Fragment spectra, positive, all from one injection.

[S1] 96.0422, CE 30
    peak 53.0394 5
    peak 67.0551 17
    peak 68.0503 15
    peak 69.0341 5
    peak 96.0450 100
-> Best ion formula, uncertain: C5H6NO+. (p = 0.77). RT 116 s.
Possible structures for C5H5NO [M+H]+ (probability): 1H-Pyrrole-2-carbaldehyde, O=Cc1ccc[nH]1 (13%); 2-methyl-4-oxobut-2-enenitrile, CC(C#N)=CC=O (3%); other (84%)
Peaks: 53.0394 C4H5+ (loss of HNCO); 68.0503 C4H6N+ (loss of CO); 69.0341 C4H5O+ (loss of HCN); 96.0450 C5H6NO+ precursor

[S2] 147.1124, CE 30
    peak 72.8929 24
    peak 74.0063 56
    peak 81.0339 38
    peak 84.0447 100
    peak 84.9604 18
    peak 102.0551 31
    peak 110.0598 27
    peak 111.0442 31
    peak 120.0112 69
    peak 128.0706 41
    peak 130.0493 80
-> Composition C6H15N2O2+; not identified further. Much of the strong signal is not assigned to this ion. RT 118 s.

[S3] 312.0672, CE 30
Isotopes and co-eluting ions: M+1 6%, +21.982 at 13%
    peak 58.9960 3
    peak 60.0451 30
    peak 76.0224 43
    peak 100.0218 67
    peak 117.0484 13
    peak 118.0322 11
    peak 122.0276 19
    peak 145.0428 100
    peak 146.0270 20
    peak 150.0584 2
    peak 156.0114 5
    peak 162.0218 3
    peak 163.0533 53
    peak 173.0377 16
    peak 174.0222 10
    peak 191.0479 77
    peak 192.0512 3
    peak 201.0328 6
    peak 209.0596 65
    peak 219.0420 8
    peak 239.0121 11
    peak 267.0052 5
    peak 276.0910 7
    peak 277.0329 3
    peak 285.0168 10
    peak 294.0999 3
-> Likely Cys-Ser-Cys, NC(CS)C(=O)NC(CO)C(=O)NC(CS)C(=O)O or a close isomer (C9H17N3O5S2, [M+H]+). (p = 0.72). RT 116 s.
Possible structures for C9H17N3O5S2 [M+H]+ (probability): Cys-Ser-Cys, NC(CS)C(=O)NC(CO)C(=O)NC(CS)C(=O)O (72%); other (28%)
Peaks: 60.0451 C2H6NO+; 76.0224 C2H6NS+; 100.0218 C4H6NS+; 117.0484 C4H9N2S+; 118.0322 C4H8NOS+; 122.0276 C3H8NO2S+; 145.0428 C5H9N2OS+; 146.0270 C5H8NO2S+; 156.0114 C6H6NO2S+; 163.0533 C5H11N2O2S+; 173.0377 C6H9N2O2S+; 174.0222 C6H8NO3S+; 201.0328 C7H9N2O3S+; 209.0596 C6H13N2O4S+

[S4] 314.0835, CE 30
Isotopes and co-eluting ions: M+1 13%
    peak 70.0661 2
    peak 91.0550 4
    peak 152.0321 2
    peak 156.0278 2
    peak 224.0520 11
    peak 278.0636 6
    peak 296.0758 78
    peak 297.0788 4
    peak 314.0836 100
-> Precursor loses H2O to 296.0758. Formula candidates: C11H17NNaO8+, score 0.78; C17H16NO3S+, score 0.22. If right, neutral C11H17NO8, [M+Na]+. Assuming C11H17NNaO8+: main product ions: 296.0758 C11H15NNaO7+, 91.0550 C7H7+. RT 112 s.

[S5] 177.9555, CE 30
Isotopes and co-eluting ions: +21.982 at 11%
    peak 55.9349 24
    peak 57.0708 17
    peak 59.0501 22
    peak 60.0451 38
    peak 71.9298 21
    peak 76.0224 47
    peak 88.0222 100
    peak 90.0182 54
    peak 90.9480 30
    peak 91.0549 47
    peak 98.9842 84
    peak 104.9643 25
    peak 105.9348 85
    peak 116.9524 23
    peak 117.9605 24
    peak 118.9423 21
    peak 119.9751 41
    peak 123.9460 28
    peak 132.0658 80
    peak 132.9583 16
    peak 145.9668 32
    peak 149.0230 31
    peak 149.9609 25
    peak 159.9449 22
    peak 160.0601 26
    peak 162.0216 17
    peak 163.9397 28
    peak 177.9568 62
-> Reads as inorganic or metal-containing ion. (p = 0.80). RT 114 s.

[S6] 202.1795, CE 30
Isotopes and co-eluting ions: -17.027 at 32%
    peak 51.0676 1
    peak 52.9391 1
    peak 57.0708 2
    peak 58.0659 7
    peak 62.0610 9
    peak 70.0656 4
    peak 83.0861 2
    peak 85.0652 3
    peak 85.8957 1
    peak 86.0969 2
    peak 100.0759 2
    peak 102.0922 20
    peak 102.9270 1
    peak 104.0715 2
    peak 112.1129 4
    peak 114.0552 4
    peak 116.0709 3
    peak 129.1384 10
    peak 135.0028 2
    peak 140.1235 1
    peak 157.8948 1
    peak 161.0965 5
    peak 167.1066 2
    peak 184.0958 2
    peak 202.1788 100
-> Small ions: 116.0709 C5H10NO2+, 112.1129 C7H14N+, 104.0715 C4H10NO2+, 100.0759 C5H10NO+, 86.0969 C5H12N+, 85.0652 C5H9O+, 83.0861 C6H11+, 70.0656 C4H8N+. RT 114 s.

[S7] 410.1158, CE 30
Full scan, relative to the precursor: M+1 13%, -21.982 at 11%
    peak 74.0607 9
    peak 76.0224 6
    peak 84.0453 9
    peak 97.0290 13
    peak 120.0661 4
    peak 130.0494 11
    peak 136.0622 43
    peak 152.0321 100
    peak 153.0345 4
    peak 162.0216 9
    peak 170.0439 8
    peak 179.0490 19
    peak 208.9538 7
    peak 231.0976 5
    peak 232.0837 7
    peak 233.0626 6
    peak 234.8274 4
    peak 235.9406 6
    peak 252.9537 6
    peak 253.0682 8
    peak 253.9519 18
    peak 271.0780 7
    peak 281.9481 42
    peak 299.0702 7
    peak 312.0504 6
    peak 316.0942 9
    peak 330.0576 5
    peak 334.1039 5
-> Small ions: 136.0622 C5H6N5+, 97.0290 C5H5O2+, 74.0607 C3H8NO+. RT 117 s.

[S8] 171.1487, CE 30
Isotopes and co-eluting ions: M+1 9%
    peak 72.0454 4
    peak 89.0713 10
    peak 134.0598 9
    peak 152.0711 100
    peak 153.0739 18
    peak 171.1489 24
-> Composition C9H19N2O+; not identified further. A better scan would help confirm this. Much of the strong signal is not assigned to this ion. RT 115 s.

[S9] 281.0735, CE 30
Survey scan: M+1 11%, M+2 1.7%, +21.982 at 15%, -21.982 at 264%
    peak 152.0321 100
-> Best ion formula, uncertain: C10H14N2NaO6+. (p = 0.65). RT 115 s.
Peaks: 152.0321 C5H7NNaO3+

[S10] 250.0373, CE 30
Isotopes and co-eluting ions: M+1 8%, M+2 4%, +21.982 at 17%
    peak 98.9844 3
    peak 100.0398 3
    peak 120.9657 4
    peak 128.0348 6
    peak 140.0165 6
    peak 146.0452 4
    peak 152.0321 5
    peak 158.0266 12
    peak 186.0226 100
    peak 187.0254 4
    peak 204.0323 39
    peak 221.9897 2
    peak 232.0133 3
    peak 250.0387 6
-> Likely formula C8H11NO6S ([M+H]+, ion C8H12NO6S+). (p = 0.84). RT 117 s.
Possible structures for C8H11NO6S [M+H]+ (probability): 2-(2-carboxyethyl)-1,3-thiazolidine-2,4-dicarboxylic acid, O=C(O)CCC1(C(=O)O)NC(C(=O)O)CS1 (37%); other (63%)
Peaks: 128.0348 C5H6NO3+; 140.0165 C6H6NOS+; 158.0266 C6H8NO2S+ (loss of C2H4O4); 186.0226 C7H8NO3S+ (loss of CH2O2 + H2O); 204.0323 C7H10NO4S+ (loss of CH2O2); 250.0387 C8H12NO6S+ precursor

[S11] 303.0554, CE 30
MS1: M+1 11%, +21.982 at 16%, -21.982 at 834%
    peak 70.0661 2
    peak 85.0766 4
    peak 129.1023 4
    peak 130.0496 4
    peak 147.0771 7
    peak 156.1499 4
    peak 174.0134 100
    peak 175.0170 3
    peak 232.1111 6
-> Precursor loses C5H7NO3 to 174.0134. RT 116 s.

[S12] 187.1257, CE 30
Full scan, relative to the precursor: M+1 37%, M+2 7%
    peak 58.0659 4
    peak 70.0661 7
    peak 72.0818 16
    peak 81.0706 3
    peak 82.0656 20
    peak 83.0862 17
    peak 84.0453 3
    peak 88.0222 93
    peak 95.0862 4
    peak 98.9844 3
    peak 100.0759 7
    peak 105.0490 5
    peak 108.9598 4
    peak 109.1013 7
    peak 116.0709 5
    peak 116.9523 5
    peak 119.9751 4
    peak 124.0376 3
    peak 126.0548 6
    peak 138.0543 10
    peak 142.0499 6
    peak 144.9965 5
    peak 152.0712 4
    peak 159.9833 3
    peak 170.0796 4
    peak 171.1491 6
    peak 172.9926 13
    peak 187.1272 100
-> Small ions: 109.1013 C8H13+, 83.0862 C6H11+, 82.0656 C5H8N+. RT 114 s.

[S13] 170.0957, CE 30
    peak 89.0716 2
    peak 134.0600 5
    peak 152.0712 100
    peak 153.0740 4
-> Composition C12H12N+; not identified further. Much of the strong signal is not assigned to this ion. RT 115 s.

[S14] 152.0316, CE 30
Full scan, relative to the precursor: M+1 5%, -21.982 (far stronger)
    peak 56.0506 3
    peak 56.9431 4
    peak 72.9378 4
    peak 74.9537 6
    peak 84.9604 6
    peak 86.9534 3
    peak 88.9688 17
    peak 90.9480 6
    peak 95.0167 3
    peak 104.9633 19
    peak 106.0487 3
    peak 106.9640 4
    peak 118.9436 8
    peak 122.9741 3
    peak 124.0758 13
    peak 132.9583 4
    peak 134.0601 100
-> Reads as inorganic or metal-containing ion. (p = 0.80). RT 115 s.

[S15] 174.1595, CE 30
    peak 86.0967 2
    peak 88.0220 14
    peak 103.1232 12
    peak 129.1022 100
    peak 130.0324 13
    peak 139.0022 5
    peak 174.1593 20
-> Best ion formula, uncertain: C8H20N3O+. This spectrum alone may not be enough to confirm it. (p = 0.84). RT 111 s.
Possible structures for C8H19N3O [M+H]+ (probability): 1-[3-(dimethylamino)propyl]-3-ethylurea, CCNC(=O)NCCCN(C)C (14%); other (86%)
Peaks: 103.1232 C5H15N2+ (loss of C3H5NO); 129.1022 C6H13N2O+ (loss of C2H7N); 174.1593 C8H20N3O+ precursor

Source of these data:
Source: Homo sapiens
Instrument: Agilent 6545 QTOF
Sample metadata: strain: MDA-MB-231; material: breast cancer cells; genotype: KDM2B knockdown (shKDM2B); extract: 80% methanol; chromatography: Reversed phase; Agilent InfityLab Poroshell 120 SB-C18 (100 x 2.1mm, 2.7um)
Data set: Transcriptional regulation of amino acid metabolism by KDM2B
